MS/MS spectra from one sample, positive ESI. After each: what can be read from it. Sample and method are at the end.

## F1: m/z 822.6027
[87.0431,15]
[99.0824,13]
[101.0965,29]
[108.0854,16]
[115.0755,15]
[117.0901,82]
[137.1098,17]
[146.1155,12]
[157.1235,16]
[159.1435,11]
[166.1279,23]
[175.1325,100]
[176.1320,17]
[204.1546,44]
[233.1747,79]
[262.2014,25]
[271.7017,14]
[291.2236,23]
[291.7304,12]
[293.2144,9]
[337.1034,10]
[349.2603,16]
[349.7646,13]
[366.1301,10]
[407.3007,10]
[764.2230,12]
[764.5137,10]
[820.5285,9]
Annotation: Small ions: 115.0755 C6H11O2+, 101.0965 C6H13O+, 87.0431 C4H7O2+. No formula scored well. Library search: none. RT 535 s.

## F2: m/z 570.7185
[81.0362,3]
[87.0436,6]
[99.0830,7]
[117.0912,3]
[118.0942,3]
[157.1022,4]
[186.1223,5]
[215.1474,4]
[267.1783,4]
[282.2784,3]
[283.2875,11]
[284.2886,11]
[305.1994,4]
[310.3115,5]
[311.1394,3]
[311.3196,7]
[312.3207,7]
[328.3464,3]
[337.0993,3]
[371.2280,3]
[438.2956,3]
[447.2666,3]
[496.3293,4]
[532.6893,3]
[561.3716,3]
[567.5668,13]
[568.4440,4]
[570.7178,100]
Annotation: Small ions: 117.0912 C6H13O2+, 87.0436 C4H7O2+. No formula scored well. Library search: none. RT 535 s.

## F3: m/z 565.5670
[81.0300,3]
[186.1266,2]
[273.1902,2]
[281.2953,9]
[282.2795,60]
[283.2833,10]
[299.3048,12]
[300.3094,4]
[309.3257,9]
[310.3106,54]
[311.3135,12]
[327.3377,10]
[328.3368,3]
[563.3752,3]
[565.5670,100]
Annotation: Likely N-[2-(hexadecanoylamino)ethyl]octadecanamide, CCCCCCCCCCCCCCCCCC(=O)NCCNC(=O)CCCCCCCCCCCCCCC or a close isomer (C36H72N2O2, [M+H]+). (p = 0.72). RT 535 s.
Possible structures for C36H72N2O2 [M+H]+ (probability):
- N-[2-(hexadecanoylamino)ethyl]octadecanamide, CCCCCCCCCCCCCCCCCC(=O)NCCNC(=O)CCCCCCCCCCCCCCC: 0.72
- other: 0.28

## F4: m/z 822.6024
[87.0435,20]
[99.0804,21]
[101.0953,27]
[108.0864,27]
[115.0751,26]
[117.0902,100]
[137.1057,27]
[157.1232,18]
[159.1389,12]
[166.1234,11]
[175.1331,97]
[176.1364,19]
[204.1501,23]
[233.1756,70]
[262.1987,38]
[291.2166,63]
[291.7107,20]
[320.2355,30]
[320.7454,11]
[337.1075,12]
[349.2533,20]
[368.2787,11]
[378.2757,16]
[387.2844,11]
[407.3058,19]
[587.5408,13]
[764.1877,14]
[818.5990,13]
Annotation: Small ions: 166.1234 C10H16NO+, 99.0804 C6H11O+, 87.0435 C4H7O2+. No formula scored well. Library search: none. RT 535 s.

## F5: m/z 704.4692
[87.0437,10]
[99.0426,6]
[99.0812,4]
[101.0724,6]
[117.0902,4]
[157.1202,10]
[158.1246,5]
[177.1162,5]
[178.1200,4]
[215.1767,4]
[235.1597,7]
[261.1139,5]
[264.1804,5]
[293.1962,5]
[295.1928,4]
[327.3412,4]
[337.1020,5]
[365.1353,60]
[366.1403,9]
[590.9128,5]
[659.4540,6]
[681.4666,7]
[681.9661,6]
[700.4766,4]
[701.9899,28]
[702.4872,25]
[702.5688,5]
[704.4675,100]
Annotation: Small ions: 99.0812 C6H11O+, 87.0437 C4H7O2+. No formula scored well. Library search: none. RT 536 s.

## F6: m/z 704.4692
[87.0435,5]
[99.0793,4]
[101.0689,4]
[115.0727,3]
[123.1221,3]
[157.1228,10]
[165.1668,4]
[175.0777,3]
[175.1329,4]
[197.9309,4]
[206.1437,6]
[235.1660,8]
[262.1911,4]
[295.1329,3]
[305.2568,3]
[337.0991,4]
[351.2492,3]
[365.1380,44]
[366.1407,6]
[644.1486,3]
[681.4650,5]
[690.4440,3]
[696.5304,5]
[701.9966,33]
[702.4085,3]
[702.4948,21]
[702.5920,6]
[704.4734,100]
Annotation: Small ions: 157.1228 C9H17O2+, 87.0435 C4H7O2+. No formula scored well. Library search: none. RT 536 s.

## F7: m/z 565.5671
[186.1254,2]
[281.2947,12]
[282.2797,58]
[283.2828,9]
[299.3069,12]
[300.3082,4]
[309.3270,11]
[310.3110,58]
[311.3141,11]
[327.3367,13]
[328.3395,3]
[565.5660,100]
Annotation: Fragments: 327.3367 C20H43N2O+, 310.3110 C20H40NO+, 299.3069 C18H39N2O+, 282.2797 C18H36NO+. Likely N-[2-(hexadecanoylamino)ethyl]octadecanamide, CCCCCCCCCCCCCCCCCC(=O)NCCNC(=O)CCCCCCCCCCCCCCC or a close isomer (C36H72N2O2, [M+H]+). Likely class: Fatty Acyls. (p = 0.73). RT 537 s.
Possible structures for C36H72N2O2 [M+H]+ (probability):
- N-[2-(hexadecanoylamino)ethyl]octadecanamide, CCCCCCCCCCCCCCCCCC(=O)NCCNC(=O)CCCCCCCCCCCCCCC: 0.73
- other: 0.27

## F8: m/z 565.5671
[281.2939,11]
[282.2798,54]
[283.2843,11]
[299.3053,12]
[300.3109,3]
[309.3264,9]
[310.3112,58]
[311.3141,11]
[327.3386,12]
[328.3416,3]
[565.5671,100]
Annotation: Assigned ions: 310.3112 C20H40NO+, 299.3053 C18H39N2O+, 282.2798 C18H36NO+. Likely N-[2-(hexadecanoylamino)ethyl]octadecanamide, CCCCCCCCCCCCCCCCCC(=O)NCCNC(=O)CCCCCCCCCCCCCCC or a close isomer (C36H72N2O2, [M+H]+). Likely class: Fatty Acyls. (p = 0.73). RT 538 s.
Possible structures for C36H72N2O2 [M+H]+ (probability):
- N-[2-(hexadecanoylamino)ethyl]octadecanamide, CCCCCCCCCCCCCCCCCC(=O)NCCNC(=O)CCCCCCCCCCCCCCC: 0.73
- other: 0.27

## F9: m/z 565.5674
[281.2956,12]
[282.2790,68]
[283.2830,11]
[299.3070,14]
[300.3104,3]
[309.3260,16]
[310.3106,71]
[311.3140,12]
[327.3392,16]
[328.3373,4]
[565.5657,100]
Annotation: Likely N-[2-(hexadecanoylamino)ethyl]octadecanamide, CCCCCCCCCCCCCCCCCC(=O)NCCNC(=O)CCCCCCCCCCCCCCC or a close isomer (C36H72N2O2, [M+H]+). Likely class: Fatty Acyls. (p = 0.73). RT 539 s.
Possible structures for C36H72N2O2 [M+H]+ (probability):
- N-[2-(hexadecanoylamino)ethyl]octadecanamide, CCCCCCCCCCCCCCCCCC(=O)NCCNC(=O)CCCCCCCCCCCCCCC: 0.73
- other: 0.27

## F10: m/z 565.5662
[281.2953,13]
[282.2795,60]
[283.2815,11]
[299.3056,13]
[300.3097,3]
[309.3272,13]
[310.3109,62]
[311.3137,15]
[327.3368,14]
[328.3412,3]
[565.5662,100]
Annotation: Likely N-[2-(hexadecanoylamino)ethyl]octadecanamide, CCCCCCCCCCCCCCCCCC(=O)NCCNC(=O)CCCCCCCCCCCCCCC or a close isomer (C36H72N2O2, [M+H]+). (p = 0.73). RT 540 s.
Possible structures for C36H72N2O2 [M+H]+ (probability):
- N-[2-(hexadecanoylamino)ethyl]octadecanamide, CCCCCCCCCCCCCCCCCC(=O)NCCNC(=O)CCCCCCCCCCCCCCC: 0.73
- other: 0.27

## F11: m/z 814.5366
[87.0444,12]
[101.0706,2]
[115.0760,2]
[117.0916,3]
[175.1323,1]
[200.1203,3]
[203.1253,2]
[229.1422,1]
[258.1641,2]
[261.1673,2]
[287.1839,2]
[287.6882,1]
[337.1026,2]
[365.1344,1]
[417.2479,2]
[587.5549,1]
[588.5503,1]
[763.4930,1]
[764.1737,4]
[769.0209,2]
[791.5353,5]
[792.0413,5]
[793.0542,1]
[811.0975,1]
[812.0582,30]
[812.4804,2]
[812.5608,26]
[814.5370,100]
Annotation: Small ions: 117.0916 C6H13O2+, 115.0760 C6H11O2+, 101.0706 C4H9N2O+, 87.0444 C4H7O2+. No formula scored well. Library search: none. RT 541 s.

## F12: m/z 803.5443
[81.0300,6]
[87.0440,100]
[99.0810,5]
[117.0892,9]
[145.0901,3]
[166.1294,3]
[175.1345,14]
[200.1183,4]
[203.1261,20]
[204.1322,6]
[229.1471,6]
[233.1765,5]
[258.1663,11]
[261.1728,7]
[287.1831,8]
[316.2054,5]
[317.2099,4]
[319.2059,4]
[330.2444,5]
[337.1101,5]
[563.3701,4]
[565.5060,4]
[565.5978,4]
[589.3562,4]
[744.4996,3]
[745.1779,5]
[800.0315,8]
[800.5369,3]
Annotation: Ion formula probably C48H76NaO8+. A better scan would help confirm this. (p = 0.75). RT 541 s.

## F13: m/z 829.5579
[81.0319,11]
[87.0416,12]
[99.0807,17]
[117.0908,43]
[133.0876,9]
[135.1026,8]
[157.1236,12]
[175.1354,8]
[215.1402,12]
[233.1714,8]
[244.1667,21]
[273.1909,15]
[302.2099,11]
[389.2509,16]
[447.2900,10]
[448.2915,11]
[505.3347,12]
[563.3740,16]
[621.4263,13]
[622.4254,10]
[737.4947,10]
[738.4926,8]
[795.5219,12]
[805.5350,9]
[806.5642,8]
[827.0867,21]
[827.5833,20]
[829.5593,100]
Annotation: Losses from the precursor: C3H9NO2 to 738.4926. Small ions: 99.0807 C6H11O+. No formula scored well. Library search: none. RT 541 s.

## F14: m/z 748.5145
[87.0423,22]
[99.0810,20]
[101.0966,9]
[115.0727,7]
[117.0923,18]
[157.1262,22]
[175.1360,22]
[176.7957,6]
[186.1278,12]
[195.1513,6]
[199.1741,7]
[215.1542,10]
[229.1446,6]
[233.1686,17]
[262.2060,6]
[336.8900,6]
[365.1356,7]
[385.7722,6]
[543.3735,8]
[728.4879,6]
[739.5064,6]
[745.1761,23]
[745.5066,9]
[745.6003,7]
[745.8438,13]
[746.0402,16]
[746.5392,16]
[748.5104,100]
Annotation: Small ions: 101.0966 C6H13O+, 99.0810 C6H11O+. No formula scored well. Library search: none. RT 542 s.

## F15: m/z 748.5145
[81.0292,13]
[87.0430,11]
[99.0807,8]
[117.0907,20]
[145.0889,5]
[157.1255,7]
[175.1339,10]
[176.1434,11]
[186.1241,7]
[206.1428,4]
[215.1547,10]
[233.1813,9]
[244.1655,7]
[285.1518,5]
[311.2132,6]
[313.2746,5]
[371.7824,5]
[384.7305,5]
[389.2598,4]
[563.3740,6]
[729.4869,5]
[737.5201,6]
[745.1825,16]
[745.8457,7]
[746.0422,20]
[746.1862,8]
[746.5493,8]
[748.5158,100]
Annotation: Small ions: 99.0807 C6H11O+, 87.0430 C4H7O2+. No formula scored well. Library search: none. RT 542 s.

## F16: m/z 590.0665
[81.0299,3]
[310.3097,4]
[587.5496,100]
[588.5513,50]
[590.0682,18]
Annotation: Likely inorganic or metal-containing ion. (p = 0.80). RT 543 s.

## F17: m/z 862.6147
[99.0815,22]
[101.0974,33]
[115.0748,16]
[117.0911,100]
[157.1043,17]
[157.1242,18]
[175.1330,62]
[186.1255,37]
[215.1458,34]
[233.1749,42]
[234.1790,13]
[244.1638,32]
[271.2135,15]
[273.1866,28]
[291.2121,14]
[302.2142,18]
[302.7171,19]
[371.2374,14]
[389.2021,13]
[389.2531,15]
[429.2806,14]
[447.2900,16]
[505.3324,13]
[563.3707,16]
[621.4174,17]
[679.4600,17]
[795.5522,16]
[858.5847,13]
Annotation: Small ions: 117.0911 C6H13O2+. No formula scored well. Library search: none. RT 544 s.

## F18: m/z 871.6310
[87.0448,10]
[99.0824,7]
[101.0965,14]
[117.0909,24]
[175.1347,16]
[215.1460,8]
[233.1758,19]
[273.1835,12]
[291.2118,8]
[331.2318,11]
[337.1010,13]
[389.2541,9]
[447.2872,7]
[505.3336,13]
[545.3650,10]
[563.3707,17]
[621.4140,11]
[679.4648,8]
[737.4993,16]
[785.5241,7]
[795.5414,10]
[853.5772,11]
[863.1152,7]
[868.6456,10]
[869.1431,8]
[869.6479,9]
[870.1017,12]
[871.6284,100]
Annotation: Small ions: 117.0909 C6H13O2+, 101.0965 C6H13O+, 87.0448 C4H7O2+. No formula scored well. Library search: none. RT 545 s.

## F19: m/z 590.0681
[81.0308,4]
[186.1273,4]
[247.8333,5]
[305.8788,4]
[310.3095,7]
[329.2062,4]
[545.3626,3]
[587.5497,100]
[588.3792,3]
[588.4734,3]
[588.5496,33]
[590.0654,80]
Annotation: Likely inorganic or metal-containing ion. A better scan would help confirm this. (p = 0.78). RT 545 s.

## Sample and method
Organism or sample type: Homo sapiens
Acquired on: maXis
Preparation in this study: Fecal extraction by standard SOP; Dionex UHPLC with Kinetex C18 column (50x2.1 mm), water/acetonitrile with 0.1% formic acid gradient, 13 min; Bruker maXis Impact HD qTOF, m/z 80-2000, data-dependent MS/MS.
Material: feces
Title: Danone fermentation study
MassIVE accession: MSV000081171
